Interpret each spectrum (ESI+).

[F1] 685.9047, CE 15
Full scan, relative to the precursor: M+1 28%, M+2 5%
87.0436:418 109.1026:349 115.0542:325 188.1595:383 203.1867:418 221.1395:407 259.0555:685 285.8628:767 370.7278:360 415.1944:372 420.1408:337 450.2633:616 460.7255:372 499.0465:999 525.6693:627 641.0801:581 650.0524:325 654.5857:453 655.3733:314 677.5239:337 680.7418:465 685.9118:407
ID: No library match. No confident formula. Low-mass fragments fit 109.1026 C8H13+, 87.0436 C4H7O2+. Observed at 1636 s.

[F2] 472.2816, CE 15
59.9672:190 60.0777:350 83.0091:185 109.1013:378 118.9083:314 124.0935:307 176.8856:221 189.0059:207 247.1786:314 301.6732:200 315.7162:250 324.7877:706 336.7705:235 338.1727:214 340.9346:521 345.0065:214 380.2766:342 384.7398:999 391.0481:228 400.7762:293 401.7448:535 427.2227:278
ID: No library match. No confident formula. Low-mass fragments fit 109.1013 C8H13+. The spectrum may be mixed. Observed at 1633 s.

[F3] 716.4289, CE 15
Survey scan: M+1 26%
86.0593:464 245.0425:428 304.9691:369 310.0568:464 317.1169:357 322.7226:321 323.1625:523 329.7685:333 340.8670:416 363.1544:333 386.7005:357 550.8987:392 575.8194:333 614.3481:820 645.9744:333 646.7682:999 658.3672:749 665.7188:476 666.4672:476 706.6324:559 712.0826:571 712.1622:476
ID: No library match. No confident formula. Low-mass fragments fit 86.0593 C4H8NO+. Observed at 1634 s.

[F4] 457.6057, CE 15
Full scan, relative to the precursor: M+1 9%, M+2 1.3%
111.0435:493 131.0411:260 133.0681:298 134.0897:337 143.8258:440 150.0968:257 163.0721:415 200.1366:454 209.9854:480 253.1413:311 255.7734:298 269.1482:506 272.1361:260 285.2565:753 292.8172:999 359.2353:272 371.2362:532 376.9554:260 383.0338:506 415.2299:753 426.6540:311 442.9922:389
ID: Reads as multiply charged ion. This ion alone may not settle the call. Estimated probability 0.90. Observed at 1642 s.

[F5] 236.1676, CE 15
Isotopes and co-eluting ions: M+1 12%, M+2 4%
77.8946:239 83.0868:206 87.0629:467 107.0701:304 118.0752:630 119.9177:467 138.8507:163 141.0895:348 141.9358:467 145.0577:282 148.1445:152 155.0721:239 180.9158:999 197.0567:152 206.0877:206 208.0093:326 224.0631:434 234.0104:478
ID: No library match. No confident formula. Low-mass fragments fit 83.0868 C6H11+. Observed at 1621 s.

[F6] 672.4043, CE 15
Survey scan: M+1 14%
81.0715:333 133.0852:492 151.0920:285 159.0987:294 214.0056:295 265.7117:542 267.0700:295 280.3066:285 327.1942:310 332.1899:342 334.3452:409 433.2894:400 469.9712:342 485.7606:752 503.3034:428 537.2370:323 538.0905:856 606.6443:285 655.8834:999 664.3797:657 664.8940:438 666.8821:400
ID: Reads as multiply charged ion. This ion alone may not settle the call. Estimated probability 0.90. Observed at 1630 s.

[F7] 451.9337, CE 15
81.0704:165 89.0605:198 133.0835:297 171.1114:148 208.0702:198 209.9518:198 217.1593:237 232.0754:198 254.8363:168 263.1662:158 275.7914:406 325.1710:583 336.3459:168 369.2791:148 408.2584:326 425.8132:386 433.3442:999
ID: Reads as multiply charged ion. This ion alone may not settle the call. Estimated probability 0.90. The spectrum may be mixed. Observed at 1630 s.

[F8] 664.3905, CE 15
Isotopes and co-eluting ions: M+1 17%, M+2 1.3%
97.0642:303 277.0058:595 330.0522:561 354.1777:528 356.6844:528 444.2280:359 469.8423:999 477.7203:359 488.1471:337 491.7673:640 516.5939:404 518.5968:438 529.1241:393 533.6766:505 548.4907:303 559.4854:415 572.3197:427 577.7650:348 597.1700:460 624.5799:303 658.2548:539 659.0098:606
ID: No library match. No confident formula. Observed at 1634 s.

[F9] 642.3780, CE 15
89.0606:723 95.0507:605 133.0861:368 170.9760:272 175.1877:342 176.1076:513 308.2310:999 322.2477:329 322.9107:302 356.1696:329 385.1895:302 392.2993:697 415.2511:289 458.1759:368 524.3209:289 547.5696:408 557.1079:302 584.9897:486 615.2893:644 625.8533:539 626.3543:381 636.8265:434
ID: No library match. No confident formula. Low-mass fragments fit 89.0606 C4H9O2+. Possible markers: 89.0606 (polyethylene glycol unit). The spectrum may be mixed. Observed at 1632 s.

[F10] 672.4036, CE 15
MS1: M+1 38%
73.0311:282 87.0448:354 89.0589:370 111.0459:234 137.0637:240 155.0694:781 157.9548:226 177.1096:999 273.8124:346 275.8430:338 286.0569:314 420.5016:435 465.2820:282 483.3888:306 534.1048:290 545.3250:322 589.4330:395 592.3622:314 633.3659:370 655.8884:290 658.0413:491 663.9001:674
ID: Reads as multiply charged ion. This ion alone may not settle the call. Estimated probability 0.90. Observed at 1620 s.

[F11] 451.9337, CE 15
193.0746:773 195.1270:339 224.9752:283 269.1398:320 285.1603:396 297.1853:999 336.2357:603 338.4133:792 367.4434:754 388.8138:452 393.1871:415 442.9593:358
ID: Reads as multiply charged ion. This ion alone may not settle the call. Estimated probability 0.90. The spectrum may be mixed. Observed at 1630 s.

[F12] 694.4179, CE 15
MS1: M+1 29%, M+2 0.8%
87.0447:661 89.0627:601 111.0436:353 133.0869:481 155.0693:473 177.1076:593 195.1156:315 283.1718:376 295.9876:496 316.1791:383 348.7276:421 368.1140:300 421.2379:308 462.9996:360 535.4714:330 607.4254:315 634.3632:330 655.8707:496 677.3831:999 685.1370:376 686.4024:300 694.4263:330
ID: Reads as multiply charged ion. This ion alone may not settle the call. Estimated probability 0.90. Observed at 1638 s.

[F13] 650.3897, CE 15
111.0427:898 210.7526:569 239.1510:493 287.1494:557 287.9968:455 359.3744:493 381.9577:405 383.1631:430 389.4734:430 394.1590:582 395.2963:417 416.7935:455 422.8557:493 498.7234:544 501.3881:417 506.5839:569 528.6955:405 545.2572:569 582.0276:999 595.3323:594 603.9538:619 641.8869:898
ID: Reads as multiply charged ion. This ion alone may not settle the call. Estimated probability 0.90. The spectrum may be mixed. Observed at 1626 s.

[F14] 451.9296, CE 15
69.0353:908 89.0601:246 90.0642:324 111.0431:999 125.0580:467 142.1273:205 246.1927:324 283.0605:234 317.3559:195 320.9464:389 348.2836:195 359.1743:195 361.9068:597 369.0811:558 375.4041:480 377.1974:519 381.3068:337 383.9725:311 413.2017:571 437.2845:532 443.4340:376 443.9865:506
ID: Reads as multiply charged ion. This ion alone may not settle the call. Estimated probability 0.90. The spectrum may be mixed. Observed at 1640 s.

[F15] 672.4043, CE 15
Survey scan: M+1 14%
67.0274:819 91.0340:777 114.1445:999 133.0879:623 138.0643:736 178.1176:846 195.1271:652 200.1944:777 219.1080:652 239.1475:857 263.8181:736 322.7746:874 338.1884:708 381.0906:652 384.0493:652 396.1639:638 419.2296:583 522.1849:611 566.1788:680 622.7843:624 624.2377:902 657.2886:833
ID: Reads as multiply charged ion. This ion alone may not settle the call. Estimated probability 0.90. Observed at 1629 s.

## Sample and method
MS platform: Waters SYNAPT G2-S
